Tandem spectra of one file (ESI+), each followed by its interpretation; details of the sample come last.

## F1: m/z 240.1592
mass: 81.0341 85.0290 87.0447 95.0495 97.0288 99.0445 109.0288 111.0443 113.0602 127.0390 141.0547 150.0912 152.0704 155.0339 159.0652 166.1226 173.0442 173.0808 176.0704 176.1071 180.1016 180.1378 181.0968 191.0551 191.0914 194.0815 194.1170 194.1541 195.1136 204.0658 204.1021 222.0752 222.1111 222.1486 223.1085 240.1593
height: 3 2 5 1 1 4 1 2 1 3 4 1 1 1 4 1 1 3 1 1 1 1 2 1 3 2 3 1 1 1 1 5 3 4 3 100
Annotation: Tentative composition C13H22NO3+. (p = 0.72). Eluted at 71 s.
Peak assignments: 81.0341 C5H5O+; 85.0290 C4H5O2+; 87.0447 C4H7O2+; 95.0495 C6H7O+; 97.0288 C5H5O2+; 99.0445 C5H7O2+; 109.0288 C6H5O2+; 111.0443 C6H7O2+; 113.0602 C6H9O2+; 127.0390 C6H7O3+; 141.0547 C7H9O3+ (loss of C6H13N); 150.0912 C9H12NO+ (loss of C4H10O2); 152.0704 C8H10NO2+ (loss of C5H12O); 166.1226 C10H16NO+ (loss of C3H6O2); 176.1071 C11H14NO+ (loss of C2H8O2); 180.1016 C10H14NO2+ (loss of C3H8O); 180.1378 C11H18NO+ (loss of C2H4O2); 194.1170 C11H16NO2+ (loss of C2H6O); 194.1541 C12H20NO+ (loss of CH2O2); 222.1486 C13H20NO2+ (loss of H2O); 240.1593 C13H22NO3+ precursor

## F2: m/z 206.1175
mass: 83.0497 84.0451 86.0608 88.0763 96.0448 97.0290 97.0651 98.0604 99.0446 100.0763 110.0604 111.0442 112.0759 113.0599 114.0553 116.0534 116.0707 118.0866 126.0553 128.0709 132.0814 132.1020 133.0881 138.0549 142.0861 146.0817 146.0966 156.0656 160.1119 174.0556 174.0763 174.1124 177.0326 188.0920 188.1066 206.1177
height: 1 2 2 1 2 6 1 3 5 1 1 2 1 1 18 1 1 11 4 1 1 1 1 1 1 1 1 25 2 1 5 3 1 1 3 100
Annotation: Tentative composition C12H16NO2+. (p = 0.81). Eluted at 66 s.
Peak assignments: 83.0497 C5H7O+; 84.0451 C4H6NO+; 86.0608 C4H8NO+; 88.0763 C4H10NO+; 96.0448 C5H6NO+; 97.0290 C5H5O2+; 97.0651 C6H9O+; 98.0604 C5H8NO+; 99.0446 C5H7O2+; 110.0604 C6H8NO+ (loss of C6H8O); 111.0442 C6H7O2+ (loss of C6H9N); 114.0553 C5H8NO2+ (loss of C7H8); 118.0866 C5H12NO2+ (loss of C7H4); 126.0553 C6H8NO2+ (loss of C6H8); 138.0549 C7H8NO2+ (loss of C5H8); 142.0861 C7H12NO2+ (loss of C5H4); 146.0966 C10H12N+ (loss of C2H4O2); 160.1119 C11H14N+ (loss of CH2O2); 188.1066 C12H14NO+ (loss of H2O); 206.1177 C12H16NO2+ precursor

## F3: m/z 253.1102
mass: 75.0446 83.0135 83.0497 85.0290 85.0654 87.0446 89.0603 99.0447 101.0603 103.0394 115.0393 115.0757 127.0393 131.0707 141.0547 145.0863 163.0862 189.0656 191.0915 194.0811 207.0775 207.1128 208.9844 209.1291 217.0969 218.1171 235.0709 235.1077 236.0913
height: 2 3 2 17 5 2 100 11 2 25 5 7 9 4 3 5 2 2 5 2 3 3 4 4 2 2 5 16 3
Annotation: Tentative formulas, best first: C10H21O5S+ (score 0.50, explains 73%). The first would be C10H20O5S as [M+H]+. Under C10H21O5S+: assigned ions: 191.0915 C8H15O5+, 145.0863 C7H13O3+, 131.0707 C6H11O3+, 127.0393 C6H7O3+, 115.0757 C6H11O2+, 115.0393 C5H7O3+, 103.0394 C4H7O3+, 99.0447 C5H7O2+, 89.0603 C4H9O2+, 85.0654 C5H9O+, 85.0290 C4H5O2+. Eluted at 58 s.

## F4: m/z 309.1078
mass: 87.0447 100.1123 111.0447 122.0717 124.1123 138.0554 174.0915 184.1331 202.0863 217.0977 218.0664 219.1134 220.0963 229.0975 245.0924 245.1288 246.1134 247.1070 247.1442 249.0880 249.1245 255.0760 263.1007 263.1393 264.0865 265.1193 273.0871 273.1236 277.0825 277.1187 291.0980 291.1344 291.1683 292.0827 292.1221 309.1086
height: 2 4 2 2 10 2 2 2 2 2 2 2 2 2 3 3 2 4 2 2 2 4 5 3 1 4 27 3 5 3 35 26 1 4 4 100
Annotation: C14H17N2O6+; most likely C14H16N2O6 as [M+H]+. No structure assigned. (p = 0.86). Eluted at 72 s.
Peak assignments: 87.0447 C4H7O2+; 111.0447 C6H7O2+; 124.1123 C8H14N+; 138.0554 C7H8NO2+; 174.0915 C11H12NO+; 202.0863 C12H12NO2+; 217.0977 C12H13N2O2+ (loss of C2H4O4); 218.0664 C8H12NO6+ (loss of C6H5N); 219.1134 C12H15N2O2+ (loss of C2H2O4); 220.0963 C12H14NO3+ (loss of C2H3NO3); 229.0975 C13H13N2O2+ (loss of CH4O4); 245.0924 C13H13N2O3+ (loss of CH2O2 + H2O); 247.1070 C13H15N2O3+ (loss of CH2O3); 249.0880 C12H13N2O4+ (loss of C2H4O2); 255.0760 C14H11N2O3+ (loss of 3 H2O); 264.0865 C13H14NO5+ (loss of CH3NO); 265.1193 C13H17N2O4+ (loss of CO2); 273.0871 C14H13N2O4+ (loss of 2 H2O); 277.0825 C13H13N2O5+ (loss of CH4O); 291.0980 C14H15N2O5+ (loss of H2O); 292.0827 C14H14NO6+ (loss of NH3); 309.1086 C14H17N2O6+ precursor

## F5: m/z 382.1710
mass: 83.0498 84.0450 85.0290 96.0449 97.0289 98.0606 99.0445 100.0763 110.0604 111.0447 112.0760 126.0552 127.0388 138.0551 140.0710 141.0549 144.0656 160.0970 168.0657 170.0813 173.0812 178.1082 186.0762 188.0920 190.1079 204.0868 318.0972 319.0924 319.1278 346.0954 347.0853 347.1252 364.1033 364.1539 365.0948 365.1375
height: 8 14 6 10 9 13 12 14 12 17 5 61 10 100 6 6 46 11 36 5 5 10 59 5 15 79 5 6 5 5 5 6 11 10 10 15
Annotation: Tentatively alpha-Fucp-(1->3)-GlcpNAcOMe, COC1OC(CO)C(O)C(OC2OC(C)C(O)C(O)C2O)C1NC(C)=O or a related isomer (C15H27NO10, [M+H]+). Likely class: Organooxygen compounds. (p = 0.50). Eluted at 70 s.
Peak assignments: 83.0498 C5H7O+; 84.0450 C4H6NO+; 85.0290 C4H5O2+; 96.0449 C5H6NO+; 97.0289 C5H5O2+; 98.0606 C5H8NO+; 99.0445 C5H7O2+; 100.0763 C5H10NO+; 110.0604 C6H8NO+; 111.0447 C6H7O2+; 112.0760 C6H10NO+; 126.0552 C6H8NO2+; 127.0388 C6H7O3+; 138.0551 C7H8NO2+; 140.0710 C7H10NO2+; 141.0549 C7H9O3+; 144.0656 C6H10NO3+; 160.0970 C7H14NO3+; 168.0657 C8H10NO3+; 170.0813 C8H12NO3+; 173.0812 C8H13O4+; 178.1082 C7H16NO4+; 186.0762 C8H12NO4+; 188.0920 C8H14NO4+; 190.1079 C8H16NO4+; 204.0868 C8H14NO5+

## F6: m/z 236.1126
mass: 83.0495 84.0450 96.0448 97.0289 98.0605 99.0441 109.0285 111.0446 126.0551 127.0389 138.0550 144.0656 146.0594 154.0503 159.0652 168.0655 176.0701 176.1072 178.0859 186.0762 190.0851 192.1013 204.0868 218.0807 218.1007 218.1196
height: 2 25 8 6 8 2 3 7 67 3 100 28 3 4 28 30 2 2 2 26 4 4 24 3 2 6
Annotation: [M+H]+ of C9H17NO6; probably Methyl 2-acetamido-2-deoxy-glucopyranoside, COC1OC(CO)C(O)C(O)C1NC(C)=O or a near isomer. Likely class: Organooxygen compounds. (p = 0.76). Eluted at 57 s.
Peak assignments: 84.0450 C4H6NO+; 96.0448 C5H6NO+; 97.0289 C5H5O2+; 98.0605 C5H8NO+; 111.0446 C6H7O2+; 126.0551 C6H8NO2+; 138.0550 C7H8NO2+ (loss of C2H10O4); 144.0656 C6H10NO3+ (loss of C3H8O3); 159.0652 C7H11O4+ (loss of C2H7NO2); 168.0655 C8H10NO3+ (loss of CH8O3); 186.0762 C8H12NO4+ (loss of CH6O2); 204.0868 C8H14NO5+ (loss of CH4O)

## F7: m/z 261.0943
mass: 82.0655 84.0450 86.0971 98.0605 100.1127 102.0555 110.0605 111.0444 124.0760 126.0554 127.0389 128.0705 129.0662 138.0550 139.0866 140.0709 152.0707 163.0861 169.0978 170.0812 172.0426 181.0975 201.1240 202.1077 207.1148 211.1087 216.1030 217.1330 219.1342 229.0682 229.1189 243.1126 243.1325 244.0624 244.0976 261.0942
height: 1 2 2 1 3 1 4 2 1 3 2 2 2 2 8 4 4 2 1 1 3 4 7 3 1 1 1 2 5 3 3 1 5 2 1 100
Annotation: Precursor loses CH4O to 229.0682. Small ions: 170.0812 C8H12NO3+, 152.0707 C8H10NO2+, 140.0709 C7H10NO2+, 139.0866 C7H11N2O+, 138.0550 C7H8NO2+, 129.0662 C5H9N2O2+, 128.0705 C6H10NO2+, 126.0554 C6H8NO2+, 124.0760 C7H10NO+, 111.0444 C6H7O2+, 110.0605 C6H8NO+, 98.0605 C5H8NO+, 82.0655 C5H8N+. Eluted at 58 s.

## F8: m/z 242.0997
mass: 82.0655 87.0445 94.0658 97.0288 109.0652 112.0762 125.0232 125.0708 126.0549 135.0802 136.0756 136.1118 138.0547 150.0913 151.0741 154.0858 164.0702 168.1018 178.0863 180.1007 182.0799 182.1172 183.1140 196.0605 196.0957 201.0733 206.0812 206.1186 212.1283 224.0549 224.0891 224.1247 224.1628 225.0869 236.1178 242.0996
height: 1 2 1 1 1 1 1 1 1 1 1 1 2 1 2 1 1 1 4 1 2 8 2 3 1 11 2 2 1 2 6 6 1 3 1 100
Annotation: Tentative composition C9H17NNaO5+. (p = 0.75). Eluted at 60 s.
Peak assignments: 82.0655 C5H8N+; 87.0445 C4H7O2+; 94.0658 C6H8N+; 97.0288 C5H5O2+; 109.0652 C7H9O+; 112.0762 C6H10NO+; 125.0232 C6H5O3+; 126.0549 C6H8NO2+; 136.0756 C8H10NO+; 138.0547 C7H8NO2+; 150.0913 C9H12NO+ (loss of H5NaO4); 154.0858 C8H12NO2+ (loss of CH5NaO3); 164.0702 C9H10NO2+ (loss of H7NaO3); 168.1018 C9H14NO2+ (loss of H3NaO3); 180.1007 C8H15NNaO2+ (loss of CH2O3); 182.0799 C7H13NNaO3+ (loss of C2H4O2); 201.0733 C7H14NaO5+ (loss of C2H3N); 224.0891 C9H15NNaO4+ (loss of H2O); 242.0996 C9H17NNaO5+ precursor

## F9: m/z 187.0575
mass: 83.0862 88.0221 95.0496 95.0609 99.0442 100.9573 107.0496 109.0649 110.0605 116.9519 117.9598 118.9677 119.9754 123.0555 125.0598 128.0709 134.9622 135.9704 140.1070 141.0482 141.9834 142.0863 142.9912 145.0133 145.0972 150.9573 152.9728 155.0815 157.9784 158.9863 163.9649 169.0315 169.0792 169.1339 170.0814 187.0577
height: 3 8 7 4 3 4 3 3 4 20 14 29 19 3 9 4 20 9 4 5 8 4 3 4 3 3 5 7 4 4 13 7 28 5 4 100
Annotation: Tentative composition C6H12NaO5+. A better scan would help confirm this. Some main peaks are unassigned, so the spectrum may be mixed. Eluted at 57 s.

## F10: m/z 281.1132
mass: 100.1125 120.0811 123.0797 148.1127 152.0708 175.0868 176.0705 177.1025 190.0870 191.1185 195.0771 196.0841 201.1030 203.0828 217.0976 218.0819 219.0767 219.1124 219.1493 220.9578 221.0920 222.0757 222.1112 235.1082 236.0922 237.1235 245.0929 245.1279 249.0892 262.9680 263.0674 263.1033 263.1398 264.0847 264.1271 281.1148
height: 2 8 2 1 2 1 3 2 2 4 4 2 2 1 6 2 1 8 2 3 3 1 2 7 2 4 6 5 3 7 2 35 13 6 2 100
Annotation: C13H17N2O5+; most likely C13H16N2O5 as [M+H]+. No structure assigned. (p = 0.84). Eluted at 72 s.
Peak assignments: 120.0811 C8H10N+; 123.0797 C8H11O+; 148.1127 C10H14N+; 152.0708 C8H10NO2+; 175.0868 C10H11N2O+; 176.0705 C10H10NO2+; 177.1025 C10H13N2O+; 190.0870 C11H12NO2+ (loss of C2H5NO3); 191.1185 C11H15N2O+ (loss of C2H2O4); 195.0771 C9H11N2O3+ (loss of C4H6O2); 201.1030 C12H13N2O+ (loss of CH4O4); 217.0976 C12H13N2O2+ (loss of CH2O2 + H2O); 218.0819 C12H12NO3+ (loss of CH5NO2); 219.0767 C11H11N2O3+ (loss of C2H6O2); 219.1124 C12H15N2O2+ (loss of CH2O3); 221.0920 C11H13N2O3+ (loss of C2H4O2); 222.0757 C11H12NO4+ (loss of C2H5NO); 235.1082 C12H15N2O3+ (loss of CH2O2); 236.0922 C12H14NO4+ (loss of CH3NO); 237.1235 C12H17N2O3+ (loss of CO2); 245.0929 C13H13N2O3+ (loss of 2 H2O); 263.1033 C13H15N2O4+ (loss of H2O); 281.1148 C13H17N2O5+ precursor

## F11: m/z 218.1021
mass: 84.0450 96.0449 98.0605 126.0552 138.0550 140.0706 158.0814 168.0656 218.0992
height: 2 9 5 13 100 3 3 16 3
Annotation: Tentatively COC1C(CO)OC(O)C(NC(C)=O)C1O or a related isomer (C9H17NO6, [M+H-H2O]+). Likely class: Organooxygen compounds. (p = 0.50). Eluted at 56 s.
Peak assignments: 96.0449 C5H6NO+; 98.0605 C5H8NO+; 126.0552 C6H8NO2+ (loss of C3H8O3); 138.0550 C7H8NO2+ (loss of C2H8O3); 168.0656 C8H10NO3+ (loss of CH6O2)
Candidates for C9H17NO6 [M+H-H2O]+, with the chance of each: COC1C(CO)OC(O)C(NC(C)=O)C1O: 16%; COC1C(O)C(CO)OC(O)C1NC(C)=O: 16%; COCC1OC(O)C(NC(C)=O)C(O)C1O: 9%; Methyl 2-acetamido-2-deoxy-glucopyranoside, COC1OC(CO)C(O)C(O)C1NC(C)=O: 7%; not listed: 52%

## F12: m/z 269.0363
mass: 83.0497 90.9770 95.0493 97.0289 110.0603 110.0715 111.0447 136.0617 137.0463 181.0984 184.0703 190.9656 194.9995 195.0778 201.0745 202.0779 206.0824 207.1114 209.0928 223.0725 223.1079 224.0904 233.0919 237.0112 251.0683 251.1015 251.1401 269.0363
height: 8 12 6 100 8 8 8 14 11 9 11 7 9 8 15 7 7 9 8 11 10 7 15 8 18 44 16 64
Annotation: No annotation. Eluted at 55 s.

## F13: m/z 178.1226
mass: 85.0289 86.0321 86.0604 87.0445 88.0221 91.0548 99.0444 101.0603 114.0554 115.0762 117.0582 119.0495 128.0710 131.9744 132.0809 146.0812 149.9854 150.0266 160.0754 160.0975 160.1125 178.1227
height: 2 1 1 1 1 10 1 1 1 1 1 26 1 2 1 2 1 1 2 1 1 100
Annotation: Ion formula C11H16NO+; adduct and structure open. A better scan would help confirm this. (p = 0.98). Eluted at 64 s.
Peak assignments: 91.0548 C7H7+ (loss of C4H9NO); 119.0495 C8H7O+ (loss of C3H9N); 132.0809 C9H10N+ (loss of C2H6O); 178.1227 C11H16NO+ precursor
Candidates for C11H16NO [M]+, with the chance of each: trimethyl(phenacyl)azanium, C[N+](C)(C)CC(=O)c1ccccc1: 46%; not listed: 54%

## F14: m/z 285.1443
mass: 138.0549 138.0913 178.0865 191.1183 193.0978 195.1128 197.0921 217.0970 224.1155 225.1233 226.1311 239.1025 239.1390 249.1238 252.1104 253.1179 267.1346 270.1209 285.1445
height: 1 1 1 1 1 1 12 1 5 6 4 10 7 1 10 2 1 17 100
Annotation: Likely Palythene, CC=CNC1=C(OC)C(=NCC(=O)O)CC(O)(CO)C1 (C13H20N2O5, [M+H]+). (p = 0.76). Eluted at 56 s.
Peak assignments: 138.0549 C7H8NO2+; 138.0913 C8H12NO+; 193.0978 C10H13N2O2+ (loss of C3H8O3); 195.1128 C10H15N2O2+ (loss of C3H6O3); 197.0921 C9H13N2O3+ (loss of C4H8O2); 224.1155 C11H16N2O3+•; 225.1233 C11H17N2O3+ from *N=C1CC(O)(CO)CC(NC=CC)=C1OC; 226.1311 C11H18N2O3+•; 239.1025 C11H15N2O4+ (loss of C2H6O); 239.1390 C12H19N2O3+ (loss of CH2O2); 249.1238 C13H17N2O3+ (loss of 2 H2O); 252.1104 C12H16N2O4+•; 253.1179 C12H17N2O4+ (loss of CH4O); 267.1346 C13H19N2O4+ (loss of H2O); 270.1209 C12H18N2O5+•; 285.1445 C13H21N2O5+ precursor
Candidates for C13H20N2O5 [M+H]+, with the chance of each: Palythene, CC=CNC1=C(OC)C(=NCC(=O)O)CC(O)(CO)C1: 76%; not listed: 24%

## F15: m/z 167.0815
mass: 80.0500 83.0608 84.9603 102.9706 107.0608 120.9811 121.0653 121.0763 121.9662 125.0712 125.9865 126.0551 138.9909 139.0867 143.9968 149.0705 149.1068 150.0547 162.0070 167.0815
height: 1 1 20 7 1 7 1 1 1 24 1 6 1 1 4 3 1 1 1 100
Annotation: C8H11N2O2+; most likely C8H10N2O2 as [M+H]+. No structure assigned. Eluted at 68 s.

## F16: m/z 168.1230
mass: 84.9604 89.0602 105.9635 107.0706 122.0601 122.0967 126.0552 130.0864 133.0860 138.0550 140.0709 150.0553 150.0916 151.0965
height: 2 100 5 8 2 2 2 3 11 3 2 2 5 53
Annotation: Likely Triethylene glycol, OCCOCCOCCO (C6H14O4, [M+NH4]+). Likely class: Organooxygen compounds. (p = 0.81). Eluted at 63 s.
Peak assignments: 89.0602 C4H9O2+ from *CCOCCO; 107.0706 C4H11O3+ from *OCCOCCO; 133.0860 C6H13O3+ (loss of H2O + NH3); 151.0965 C6H15O4+ (loss of NH3)
Candidates for C6H14O4 [M+NH4]+, with the chance of each: Triethylene glycol, OCCOCCOCCO: 81%; not listed: 19%

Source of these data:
Source given for the study: environmental samples
Acquired on: Q Exactive
Preparation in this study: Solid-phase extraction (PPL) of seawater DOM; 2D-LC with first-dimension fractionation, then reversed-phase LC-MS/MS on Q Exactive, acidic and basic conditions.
Material: seawater dissolved organic matter
Setting: surface seawater, pier
Method: acidic mobile phase
Dataset: 2D-DOM I
Repository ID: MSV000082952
